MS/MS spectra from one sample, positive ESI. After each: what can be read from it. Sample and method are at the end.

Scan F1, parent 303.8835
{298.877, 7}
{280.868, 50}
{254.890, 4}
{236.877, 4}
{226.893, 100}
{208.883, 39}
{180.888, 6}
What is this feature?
Reads as inorganic or metal-containing ion. Estimated probability 0.80. tR 6.4 min.

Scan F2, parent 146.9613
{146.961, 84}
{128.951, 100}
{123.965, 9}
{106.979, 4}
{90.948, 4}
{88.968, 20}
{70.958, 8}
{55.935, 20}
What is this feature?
Reads as inorganic or metal-containing ion. Estimated probability 0.80. tR 6.4 min.

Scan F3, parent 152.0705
{152.071, 100} <C8H10NO2+ (precursor)>
{134.851, 4}
{134.060, 7} <C8H8NO+ loss of H2O>
{133.927, 6}
{116.972, 3}
{110.060, 68} <C6H8NO+ loss of C2H2O>
{107.960, 8}
{107.049, 5} <C7H7O+ loss of CH3NO>
{92.900, 7}
{81.043, 3}
{79.886, 3}
{59.073, 8}
Which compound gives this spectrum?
Likely Acetaminophen, CC(=O)Nc1ccc(O)cc1 (C8H9NO2, [M+H]+). Estimated probability 0.71. tR 6.4 min.
Possible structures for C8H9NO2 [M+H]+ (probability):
- Acetaminophen, CC(=O)Nc1ccc(O)cc1: 0.71
- other: 0.29

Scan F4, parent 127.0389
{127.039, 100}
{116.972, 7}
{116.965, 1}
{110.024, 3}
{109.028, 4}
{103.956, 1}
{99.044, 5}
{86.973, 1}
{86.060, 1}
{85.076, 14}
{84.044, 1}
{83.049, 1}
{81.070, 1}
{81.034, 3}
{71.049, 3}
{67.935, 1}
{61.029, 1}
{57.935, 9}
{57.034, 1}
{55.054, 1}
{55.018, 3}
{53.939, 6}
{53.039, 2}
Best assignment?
Ion formula C6H7O3+; adduct and structure open. tR 6.5 min.

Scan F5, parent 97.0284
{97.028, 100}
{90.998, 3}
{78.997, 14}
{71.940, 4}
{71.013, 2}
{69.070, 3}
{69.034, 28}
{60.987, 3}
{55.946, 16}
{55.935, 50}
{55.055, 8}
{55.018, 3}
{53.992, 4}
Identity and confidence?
Best ion formula, uncertain: C5H5O2+. tR 6.4 min.

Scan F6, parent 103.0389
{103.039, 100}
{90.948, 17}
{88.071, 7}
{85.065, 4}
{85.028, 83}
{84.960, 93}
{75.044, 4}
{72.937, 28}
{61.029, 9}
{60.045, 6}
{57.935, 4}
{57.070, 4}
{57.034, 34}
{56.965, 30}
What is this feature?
Likely formula C4H6O3 ([M+H]+, ion C4H7O3+). tR 6.4 min.

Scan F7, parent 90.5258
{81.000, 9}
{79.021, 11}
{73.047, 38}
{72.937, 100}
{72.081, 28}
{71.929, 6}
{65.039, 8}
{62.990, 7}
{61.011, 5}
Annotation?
Unknown. tR 6.4 min.

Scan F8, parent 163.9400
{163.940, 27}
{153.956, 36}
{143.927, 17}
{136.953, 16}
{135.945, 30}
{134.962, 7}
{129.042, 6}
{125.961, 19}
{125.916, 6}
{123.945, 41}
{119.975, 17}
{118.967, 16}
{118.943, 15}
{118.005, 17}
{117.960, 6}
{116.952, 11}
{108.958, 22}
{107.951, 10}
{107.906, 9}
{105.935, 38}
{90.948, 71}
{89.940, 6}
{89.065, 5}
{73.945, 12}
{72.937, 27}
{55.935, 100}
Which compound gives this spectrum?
Reads as inorganic or metal-containing ion. Estimated probability 0.80. tR 6.5 min.

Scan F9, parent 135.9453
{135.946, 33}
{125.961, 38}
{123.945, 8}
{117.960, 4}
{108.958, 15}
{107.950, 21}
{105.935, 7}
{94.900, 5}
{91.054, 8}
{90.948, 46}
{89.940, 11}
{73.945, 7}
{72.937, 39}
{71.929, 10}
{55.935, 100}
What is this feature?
Reads as inorganic or metal-containing ion. Estimated probability 0.80. tR 6.4 min.

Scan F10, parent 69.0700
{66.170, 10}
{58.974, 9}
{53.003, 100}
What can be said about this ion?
Best ion formula, uncertain: C5H9+. This scan alone may not settle the call. tR 6.4 min.

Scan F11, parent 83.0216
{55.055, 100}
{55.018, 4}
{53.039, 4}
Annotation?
Best ion formula, uncertain: CH4N2NaO+. tR 6.4 min.

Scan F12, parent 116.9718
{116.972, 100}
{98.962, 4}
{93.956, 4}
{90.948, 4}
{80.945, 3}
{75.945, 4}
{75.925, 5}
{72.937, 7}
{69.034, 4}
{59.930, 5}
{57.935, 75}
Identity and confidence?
Reads as inorganic or metal-containing ion. Estimated probability 0.80. tR 6.5 min.

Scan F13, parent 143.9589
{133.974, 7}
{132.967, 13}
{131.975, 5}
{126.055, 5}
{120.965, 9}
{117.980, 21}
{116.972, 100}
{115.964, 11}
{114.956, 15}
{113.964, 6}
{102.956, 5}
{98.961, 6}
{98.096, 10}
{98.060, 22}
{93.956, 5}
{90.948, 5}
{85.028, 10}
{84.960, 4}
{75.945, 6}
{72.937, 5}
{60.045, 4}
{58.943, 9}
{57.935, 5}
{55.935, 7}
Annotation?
Reads as inorganic or metal-containing ion. Estimated probability 0.80. tR 6.4 min.

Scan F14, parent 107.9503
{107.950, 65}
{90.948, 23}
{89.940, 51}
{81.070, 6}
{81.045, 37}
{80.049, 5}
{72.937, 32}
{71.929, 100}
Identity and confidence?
Reads as inorganic or metal-containing ion. Estimated probability 0.80. tR 6.4 min.

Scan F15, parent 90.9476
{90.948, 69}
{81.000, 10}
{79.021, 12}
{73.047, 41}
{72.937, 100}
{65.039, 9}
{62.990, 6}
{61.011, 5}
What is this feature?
Losses from the precursor: H2O to 72.937. tR 6.3 min.

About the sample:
Organism: Homo sapiens
Material: plasma
Method: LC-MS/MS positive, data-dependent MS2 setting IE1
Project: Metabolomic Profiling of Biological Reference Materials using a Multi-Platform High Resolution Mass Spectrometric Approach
